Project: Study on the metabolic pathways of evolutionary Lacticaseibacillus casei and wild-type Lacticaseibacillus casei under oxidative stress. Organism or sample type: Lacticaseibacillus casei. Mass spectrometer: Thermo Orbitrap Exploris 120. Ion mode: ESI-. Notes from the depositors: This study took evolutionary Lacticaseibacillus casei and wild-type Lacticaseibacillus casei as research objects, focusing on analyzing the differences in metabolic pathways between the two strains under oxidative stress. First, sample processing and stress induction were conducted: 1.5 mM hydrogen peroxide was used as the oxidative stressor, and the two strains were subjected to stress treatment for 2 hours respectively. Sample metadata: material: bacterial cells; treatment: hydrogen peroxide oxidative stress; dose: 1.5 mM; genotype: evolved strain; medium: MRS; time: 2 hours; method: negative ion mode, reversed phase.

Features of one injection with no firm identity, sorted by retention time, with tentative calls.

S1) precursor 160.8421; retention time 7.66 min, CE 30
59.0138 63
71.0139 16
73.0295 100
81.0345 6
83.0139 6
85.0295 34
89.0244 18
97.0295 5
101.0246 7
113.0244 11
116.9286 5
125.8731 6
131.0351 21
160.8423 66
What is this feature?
No annotation. The spectrum may be mixed.

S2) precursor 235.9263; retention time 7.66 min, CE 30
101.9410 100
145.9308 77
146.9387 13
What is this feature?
Likely inorganic or metal-containing ion. Estimated probability 0.80.

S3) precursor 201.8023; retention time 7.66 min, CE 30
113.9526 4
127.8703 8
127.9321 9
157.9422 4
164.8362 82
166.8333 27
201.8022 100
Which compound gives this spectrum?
Likely inorganic or metal-containing ion. Estimated probability 0.80.

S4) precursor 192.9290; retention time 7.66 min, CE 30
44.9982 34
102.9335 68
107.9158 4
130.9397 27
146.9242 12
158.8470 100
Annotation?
Likely inorganic or metal-containing ion. Estimated probability 0.80. The spectrum may be mixed.

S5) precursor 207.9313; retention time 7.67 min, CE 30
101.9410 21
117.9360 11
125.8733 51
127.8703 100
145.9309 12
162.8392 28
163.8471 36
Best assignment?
Likely inorganic or metal-containing ion. Estimated probability 0.80. The spectrum may be mixed.

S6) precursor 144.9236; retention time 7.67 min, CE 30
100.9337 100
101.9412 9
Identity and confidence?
Likely inorganic or metal-containing ion. Estimated probability 0.80.

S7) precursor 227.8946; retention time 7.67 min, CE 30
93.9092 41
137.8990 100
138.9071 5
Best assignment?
Likely inorganic or metal-containing ion. Estimated probability 0.80.

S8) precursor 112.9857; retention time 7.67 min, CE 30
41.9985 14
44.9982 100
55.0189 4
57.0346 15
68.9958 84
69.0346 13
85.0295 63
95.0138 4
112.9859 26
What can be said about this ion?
Composition C2F3O2-; not identified further. Much of the strong signal is not assigned to this ion.

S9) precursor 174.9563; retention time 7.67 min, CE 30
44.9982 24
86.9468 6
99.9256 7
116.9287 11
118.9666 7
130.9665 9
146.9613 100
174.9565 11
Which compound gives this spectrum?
Likely inorganic or metal-containing ion. Estimated probability 0.80.

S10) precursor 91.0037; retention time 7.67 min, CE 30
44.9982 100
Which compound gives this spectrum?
Composition C2H3O4-; not identified further. This scan alone may not settle the call. Estimated probability 0.95.
Annotated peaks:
- 44.9982: CHO2-

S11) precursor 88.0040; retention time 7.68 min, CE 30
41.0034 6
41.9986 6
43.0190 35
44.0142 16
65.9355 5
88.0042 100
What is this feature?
Precursor loses CO2 to 44.0142, CH2O2 to 41.9986. By mass alone: 41.0034 C2HO-.

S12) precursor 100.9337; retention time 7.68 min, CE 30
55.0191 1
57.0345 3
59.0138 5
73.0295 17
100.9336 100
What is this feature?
Unassigned.

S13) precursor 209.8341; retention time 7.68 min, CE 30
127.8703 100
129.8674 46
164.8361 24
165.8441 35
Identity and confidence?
Likely inorganic or metal-containing ion. Estimated probability 0.80.

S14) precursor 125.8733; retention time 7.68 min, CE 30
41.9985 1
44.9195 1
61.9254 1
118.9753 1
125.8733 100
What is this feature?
Likely inorganic or metal-containing ion. Estimated probability 0.65.

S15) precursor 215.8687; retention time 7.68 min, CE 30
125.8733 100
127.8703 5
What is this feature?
Likely inorganic or metal-containing ion. Estimated probability 0.80.

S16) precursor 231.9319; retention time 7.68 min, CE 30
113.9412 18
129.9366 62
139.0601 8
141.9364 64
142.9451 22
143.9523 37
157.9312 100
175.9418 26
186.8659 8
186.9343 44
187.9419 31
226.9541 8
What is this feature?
Likely inorganic or metal-containing ion. Estimated probability 0.80.
